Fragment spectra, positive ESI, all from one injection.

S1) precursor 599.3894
81.0698 86 C6H9+, 84.0807 468 C5H10N+, 85.0646 44 C5H9O+, 102.0911 146 C5H12NO+, 110.0963 33, 115.0388 71 C5H7O3+, 123.1167 318 C9H15+, 128.1070 55 C7H14NO+,
159.0649 165 C7H11O4+, 166.1586 183 C11H20N+, 184.1694 846 C11H22NO+, 185.1726 47, 202.1071 173 C9H16NO4+, 216.1227 999 C10H18NO4+, 217.1254 41, 227.1382 79 C11H19N2O3+,
242.1387 69 C12H20NO4+, 245.1492 69 C11H21N2O4+, 285.1798 172 C14H25N2O4+, 298.2007 483 C16H28NO4+, 299.2043 41, 302.1960 84 C15H28NO5+, 385.2689 97 C20H37N2O5+, 499.3000 131 C25H43N2O8+ (C6H12O lost),
599.3887 674 precursor
Result: Ion formula probably C31H55N2O9+. Confidence 0.67. Retention 2.7 min.

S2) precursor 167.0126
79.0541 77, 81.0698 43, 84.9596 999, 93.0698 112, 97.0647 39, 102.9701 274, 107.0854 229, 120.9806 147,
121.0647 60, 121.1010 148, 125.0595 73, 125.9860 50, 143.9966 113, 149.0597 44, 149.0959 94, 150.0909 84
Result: Reads as calcium adduct ion (CaC5H7N2O2+). This scan alone may not settle the call. Confidence 0.87. Retention 2.7 min.

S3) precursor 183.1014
55.0537 30 C4H7+ (C6H8O3 lost), 67.0535 29 C5H7+ (C5H8O3 lost), 72.0799 12, 72.9370 47, 79.0541 16 C6H7+ (C4H8O3 lost), 81.0697 20 C6H9+ (C4H6O3 lost), 83.0490 26 C5H7O+ (C5H8O2 lost), 90.9476 20,
91.0540 13 C7H7+ (C3H8O3 lost), 93.0333 13 C6H5O+ (C4H10O2 lost), 93.0698 35 C7H9+ (C3H6O3 lost), 95.0490 55 C6H7O+ (C4H8O2 lost), 95.0853 39 C7H11+ (C3H4O3 lost), 97.0646 27 C6H9O+ (C4H6O2 lost), 109.1010 22 C8H13+ (C2H2O3 lost), 111.0439 94 C6H7O2+ (C4H8O lost),
113.9635 239, 119.0853 34 C9H11+ (CH2O2 + H2O lost), 121.0645 16 C8H9O+ (C2H6O2 lost), 122.0600 13, 123.0438 171 C7H7O2+ (C3H8O lost), 123.0801 44 C8H11O+ (C2H4O2 lost), 125.0595 103 C7H9O2+ (C3H6O lost), 131.9740 112,
137.0959 39 C9H13O+ (CH2O2 lost), 139.0751 107 C8H11O2+ (C2H4O lost), 141.0543 34 C7H9O3+ (C3H6 lost), 141.9584 62, 142.0859 12, 147.0803 23 C10H11O+ (2 H2O lost), 157.0856 13 C8H13O3+ (C2H2 lost), 159.9688 93,
165.0907 102 C10H13O2+ (H2O lost), 166.0873 28, 167.0699 58 C9H11O3+ (CH4 lost), 183.1012 999 precursor
Result: Ion C10H15O3+, likely [M+H]+ of C10H14O3; structure open. Confidence 0.88. Retention 2.7 min.

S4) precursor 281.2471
55.0545 361 C4H7+, 57.0701 418 C4H9+, 67.0542 348 C5H7+, 69.0699 939 C5H9+, 71.0854 289 C5H11+, 81.0698 731 C6H9+, 83.0854 893 C6H11+ (C12H22O2 lost), 93.0698 330 C7H9+ (C11H24O2 lost),
95.0854 766 C7H11+ (C11H22O2 lost), 97.0648 157 C6H9O+ (C12H24O lost), 97.1011 895 C7H13+ (C11H20O2 lost), 105.0697 192 C8H9+ (C10H24O2 lost), 107.0852 227 C8H11+ (C10H22O2 lost), 109.1010 478 C8H13+ (C10H20O2 lost), 111.1167 437 C8H15+ (C10H18O2 lost), 119.0853 292 C9H11+ (C9H22O2 lost),
121.1012 304, 123.1165 333 C9H15+ (C9H18O2 lost), 125.1323 156 C9H17+ (C9H16O2 lost), 133.1009 360 C10H13+ (C8H20O2 lost), 135.1167 259 C10H15+ (C8H18O2 lost), 137.0961 187 C9H13O+ (C9H20O lost), 139.0751 232 C8H11O2+ (C10H22 lost), 147.1165 372 C11H15+ (C7H18O2 lost),
149.1321 255 C11H17+ (C7H16O2 lost), 151.1117 158 C10H15O+ (C8H18O lost), 161.1319 243, 163.1477 177 C12H19+ (C6H14O2 lost), 165.1271 182 C11H17O+ (C7H16O lost), 175.1480 247, 183.0657 136, 189.1632 148,
221.2258 136 C16H29+ (C2H4O2 lost), 245.2257 593 C18H29+ (2 H2O lost), 258.0914 999, 263.2361 476 C18H31O+ (H2O lost)
Result: Ion formula C18H33O2+; adduct and structure open. Likely class: Fatty Acyls. Confidence 1.00. Retention 2.7 min.

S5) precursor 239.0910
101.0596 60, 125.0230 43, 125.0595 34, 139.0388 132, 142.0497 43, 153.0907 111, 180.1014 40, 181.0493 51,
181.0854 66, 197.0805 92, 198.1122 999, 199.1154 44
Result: Ion C12H15O5+, likely [M+H]+ of C12H14O5; structure open. Some main peaks are unassigned, so the spectrum may be mixed. Retention 2.8 min.

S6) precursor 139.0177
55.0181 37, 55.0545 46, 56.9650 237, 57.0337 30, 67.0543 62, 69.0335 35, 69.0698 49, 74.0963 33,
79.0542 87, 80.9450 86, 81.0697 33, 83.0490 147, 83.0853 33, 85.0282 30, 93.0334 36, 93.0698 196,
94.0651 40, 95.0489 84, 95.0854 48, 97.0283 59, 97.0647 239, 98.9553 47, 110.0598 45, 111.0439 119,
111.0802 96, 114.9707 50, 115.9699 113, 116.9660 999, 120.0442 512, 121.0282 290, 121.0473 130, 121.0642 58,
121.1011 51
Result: Unassigned. Retention 2.9 min.

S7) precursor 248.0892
58.0653 48 C3H8N+ (C8H7NaO4 lost), 81.0698 104 C6H9+ (C5H6NNaO4 lost), 90.0549 96 C3H8NO2+ (C8H7NaO2 lost), 95.0854 51 C7H11+ (C4H4NNaO4 lost), 106.0861 154 C4H12NO2+ (C7H3NaO2 lost), 107.0852 45 C8H11+ (C3H4NNaO4 lost), 109.1009 37 C8H13+ (C3H2NNaO4 lost), 116.1067 46,
120.0806 256 C8H10N+ (C3H5NaO4 lost), 121.1008 33, 123.1167 59 C9H15+ (C2NNaO4 lost), 124.0732 41 C5H11NNaO+ (C6H4O3 lost), 125.0230 50 C6H5O3+ (C5H10NNaO lost), 130.0650 274 C9H8N+ (C2H7NaO4 lost), 131.0685 44, 139.0387 32 C7H7O3+ (C4H8NNaO lost),
148.0866 91, 159.1163 32, 161.0117 88, 161.0954 35 C11H13O+ (H2NNaO3 lost), 162.0909 100 C10H12NO+ (CH3NaO3 lost), 163.0499 100, 166.0859 175 C9H12NO2+ (C2H3NaO2 lost), 184.0277 42,
187.1114 41, 188.0704 123 C11H10NO2+ (H5NaO2 lost), 201.1270 38, 202.0853 34, 203.1058 58, 205.1219 104, 208.0949 128, 220.0636 80,
229.0964 54, 230.0788 73 C11H13NNaO3+ (H2O lost), 231.0976 65, 248.0892 999 precursor
Result: Ion formula probably C11H15NNaO4+. Confidence 0.59. Retention 2.9 min.

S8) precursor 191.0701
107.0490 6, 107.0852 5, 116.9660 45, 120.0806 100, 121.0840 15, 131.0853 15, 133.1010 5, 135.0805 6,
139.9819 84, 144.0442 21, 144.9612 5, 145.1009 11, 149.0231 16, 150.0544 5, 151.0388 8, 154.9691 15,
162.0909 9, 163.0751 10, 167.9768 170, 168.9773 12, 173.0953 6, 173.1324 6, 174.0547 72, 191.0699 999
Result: Low-mass fragments fit 131.0853 C10H11+. Retention 2.9 min.

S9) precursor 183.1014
55.0539 27 C4H7+ (C6H8O3 lost), 67.0542 29 C5H7+ (C5H8O3 lost), 72.9370 38, 79.0541 14 C6H7+ (C4H8O3 lost), 81.0698 18 C6H9+ (C4H6O3 lost), 83.0490 24 C5H7O+ (C5H8O2 lost), 90.9475 14, 91.0540 12 C7H7+ (C3H8O3 lost),
93.0698 40 C7H9+ (C3H6O3 lost), 95.0490 48 C6H7O+ (C4H8O2 lost), 95.0854 40 C7H11+ (C3H4O3 lost), 97.0646 28 C6H9O+ (C4H6O2 lost), 105.0697 19 C8H9+ (C2H6O3 lost), 109.0647 11 C7H9O+ (C3H6O2 lost), 109.1009 22 C8H13+ (C2H2O3 lost), 111.0439 85 C6H7O2+ (C4H8O lost),
113.9635 198, 119.0853 36 C9H11+ (CH2O2 + H2O lost), 121.0646 12 C8H9O+ (C2H6O2 lost), 123.0438 150 C7H7O2+ (C3H8O lost), 123.0802 45 C8H11O+ (C2H4O2 lost), 125.0595 91 C7H9O2+ (C3H6O lost), 131.9741 92, 137.0959 50 C9H13O+ (CH2O2 lost),
139.0751 101 C8H11O2+ (C2H4O lost), 141.0542 32 C7H9O3+ (C3H6 lost), 141.9584 48, 142.0862 14, 147.0802 25 C10H11O+ (2 H2O lost), 151.0726 13, 157.0856 13 C8H13O3+ (C2H2 lost), 159.9689 65,
165.0907 109 C10H13O2+ (H2O lost), 166.0871 23, 167.0700 55 C9H11O3+ (CH4 lost), 183.1015 999 precursor
Result: Ion C10H15O3+, likely [M+H]+ of C10H14O3; structure open. Confidence 0.88. Retention 2.9 min.

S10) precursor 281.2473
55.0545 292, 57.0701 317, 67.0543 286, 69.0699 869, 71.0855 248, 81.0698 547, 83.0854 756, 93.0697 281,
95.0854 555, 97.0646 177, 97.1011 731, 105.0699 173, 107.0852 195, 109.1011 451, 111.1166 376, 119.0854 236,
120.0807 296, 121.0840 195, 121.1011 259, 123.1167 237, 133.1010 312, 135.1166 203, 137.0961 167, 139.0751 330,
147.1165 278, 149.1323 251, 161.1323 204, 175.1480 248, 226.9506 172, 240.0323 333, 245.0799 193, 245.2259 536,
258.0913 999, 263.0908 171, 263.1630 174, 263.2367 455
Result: Precursor loses H2O to 263.2367, 2 H2O to 245.2259. Low-mass fragments fit 149.1323 C11H17+, 137.0961 C9H13O+, 135.1166 C10H15+, 123.1167 C9H15+, 111.1166 C8H15+, 109.1011 C8H13+, 107.0852 C8H11+, 97.1011 C7H13+, 97.0646 C6H9O+, 95.0854 C7H11+, 93.0697 C7H9+, 83.0854 C6H11+, 81.0698 C6H9+, 71.0855 C5H11+, 69.0699 C5H9+, 67.0543 C5H7+, 57.0701 C4H9+, 55.0545 C4H7+. Retention 2.9 min.

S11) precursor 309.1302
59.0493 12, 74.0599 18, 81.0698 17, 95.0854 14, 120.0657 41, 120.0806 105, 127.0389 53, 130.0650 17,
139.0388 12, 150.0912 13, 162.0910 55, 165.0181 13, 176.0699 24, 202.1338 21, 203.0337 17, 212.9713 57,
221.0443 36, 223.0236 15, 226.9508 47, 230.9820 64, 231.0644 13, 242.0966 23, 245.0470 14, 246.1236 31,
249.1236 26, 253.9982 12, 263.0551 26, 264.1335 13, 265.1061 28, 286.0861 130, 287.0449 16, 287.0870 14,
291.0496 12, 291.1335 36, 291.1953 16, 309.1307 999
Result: Low-mass fragments fit 150.0912 C9H12NO+, 139.0388 C7H7O3+, 130.0650 C9H8N+, 127.0389 C6H7O3+, 120.0806 C8H10N+, 120.0657 C4H10NO3+, 95.0854 C7H11+, 81.0698 C6H9+, 74.0599 C3H8NO+, 59.0493 C3H7O+. Commonly read as 120.0806 (phenylalanine immonium), though other structures fit. Retention 2.9 min.

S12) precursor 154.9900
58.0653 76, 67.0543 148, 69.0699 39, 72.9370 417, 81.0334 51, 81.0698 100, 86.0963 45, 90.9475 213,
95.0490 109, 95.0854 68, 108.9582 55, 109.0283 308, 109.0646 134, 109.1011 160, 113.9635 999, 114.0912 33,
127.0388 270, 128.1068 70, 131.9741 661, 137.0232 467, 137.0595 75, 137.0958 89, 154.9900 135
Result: Reads as iron adduct ion (FeC4H7N2O+). Confidence 0.93. Retention 3.0 min.

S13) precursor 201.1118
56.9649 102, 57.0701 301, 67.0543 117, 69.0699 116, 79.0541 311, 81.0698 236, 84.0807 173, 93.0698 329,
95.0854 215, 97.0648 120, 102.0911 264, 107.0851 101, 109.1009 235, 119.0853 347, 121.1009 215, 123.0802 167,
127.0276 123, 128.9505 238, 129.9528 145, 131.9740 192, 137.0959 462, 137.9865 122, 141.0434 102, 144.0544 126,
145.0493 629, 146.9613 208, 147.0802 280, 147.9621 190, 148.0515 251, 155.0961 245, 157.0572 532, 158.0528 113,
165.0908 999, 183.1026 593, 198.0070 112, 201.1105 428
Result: Precursor loses 2 H2O to 165.0908, 3 H2O to 147.0802, C4H8 to 145.0493, CH2O2 + H2O to 137.0959. Low-mass fragments fit 145.0493 C6H9O4+, 137.0959 C9H13O+, 123.0802 C8H11O+, 109.1009 C8H13+, 107.0851 C8H11+, 97.0648 C6H9O+, 95.0854 C7H11+, 93.0698 C7H9+, 84.0807 C5H10N+, 81.0698 C6H9+, 79.0541 C6H7+, 69.0699 C5H9+, 67.0543 C5H7+, 57.0701 C4H9+. Commonly read as 84.0807 (lysine or pipecolate immonium), though other structures fit. Retention 3.0 min.

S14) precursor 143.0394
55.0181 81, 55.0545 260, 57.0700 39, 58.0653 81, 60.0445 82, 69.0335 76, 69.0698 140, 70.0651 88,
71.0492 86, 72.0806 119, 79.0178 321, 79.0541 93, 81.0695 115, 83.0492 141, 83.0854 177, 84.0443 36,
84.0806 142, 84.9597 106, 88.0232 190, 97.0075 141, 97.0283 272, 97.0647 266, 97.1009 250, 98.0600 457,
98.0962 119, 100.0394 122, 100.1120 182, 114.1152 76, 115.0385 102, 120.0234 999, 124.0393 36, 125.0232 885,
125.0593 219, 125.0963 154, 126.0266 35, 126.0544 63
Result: Low-mass fragments fit 98.0600 C5H8NO+, 97.0647 C6H9O+, 83.0492 C5H7O+, 81.0695 C6H9+, 79.0541 C6H7+, 71.0492 C4H7O+, 70.0651 C4H8N+, 69.0698 C5H9+, 69.0335 C4H5O+. Retention 3.0 min.

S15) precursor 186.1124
57.0701 982 C4H9+ (C5H7NO3 lost), 67.0542 139 C5H7+ (C4H9NO3 lost), 69.0698 54 C5H9+ (C4H7NO3 lost), 70.0651 82 C4H8N+ (C5H8O3 lost), 79.0541 111 C6H7+ (C3H9NO3 lost), 81.0698 419 C6H9+ (C3H7NO3 lost), 83.0854 52 C6H11+ (C3H5NO3 lost), 85.0283 522 C4H5O2+ (C5H11NO lost),
85.0647 138 C5H9O+ (C4H7NO2 lost), 88.0214 67, 91.0541 90 C7H7+ (C2H9NO3 lost), 93.0697 132 C7H9+ (C2H7NO3 lost), 95.0854 88 C7H11+ (C2H5NO3 lost), 97.0646 47 C6H9O+ (C3H7NO2 lost), 102.0549 901 C4H8NO2+ (C5H8O lost), 102.0912 999 C5H12NO+ (C4H4O2 lost),
107.0855 62 C8H11+ (CH5NO3 lost), 121.0646 47 C8H9O+ (CH7NO2 lost), 121.1010 412, 122.1044 84, 123.0802 148 C8H11O+ (CH5NO2 lost), 123.1166 161, 125.0595 93 C7H9O2+ (C2H7NO lost), 126.0631 76,
131.0852 49, 139.0752 62 C8H11O2+ (CH5NO lost), 139.1114 60, 140.0702 56 C7H10NO2+ (C2H6O lost), 140.0788 75, 142.0462 52, 145.0283 45, 149.0958 83,
151.0748 49 C9H11O2+ (H2O + NH3 lost), 167.1065 225, 168.0727 48, 168.1115 49
Result: Ion C9H16NO3+, likely [M+H]+ of C9H15NO3; structure open. Confidence 0.83. Retention 3.0 min.
Candidates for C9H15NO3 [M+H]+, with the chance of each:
  CC(=O)CC(=O)NC(=O)CC(C)C (in silico): 7%
  2-methyl-N-(3-oxobutanoyl)butanamide, CCC(C)C(=O)NC(=O)CC(C)=O: 6%
  N-(3-oxobutanoyl)pentanamide, CCCCC(=O)NC(=O)CC(C)=O: 4%
  not listed: 83%

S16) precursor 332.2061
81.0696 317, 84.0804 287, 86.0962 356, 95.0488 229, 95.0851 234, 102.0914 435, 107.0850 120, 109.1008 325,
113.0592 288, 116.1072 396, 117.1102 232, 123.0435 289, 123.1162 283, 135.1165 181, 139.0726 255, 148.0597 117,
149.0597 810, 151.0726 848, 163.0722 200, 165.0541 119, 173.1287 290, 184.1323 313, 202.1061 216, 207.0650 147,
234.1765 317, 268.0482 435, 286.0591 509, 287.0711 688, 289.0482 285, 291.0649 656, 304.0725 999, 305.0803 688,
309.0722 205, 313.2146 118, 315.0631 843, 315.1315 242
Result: Ion formula probably C16H30NO6+. This scan alone may not settle the call. Some main peaks are unassigned, so the spectrum may be mixed. Retention 3.1 min.

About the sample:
Sample origin: Alternaria
Instrument: Q Exactive
Material: fungal culture extract
Time: 3 weeks
Method: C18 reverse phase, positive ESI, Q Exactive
Extract: ethyl acetate
Project: Chemical and Genetic Fungal Diversity
Keywords: LCMS, ALTERNARIA
Repository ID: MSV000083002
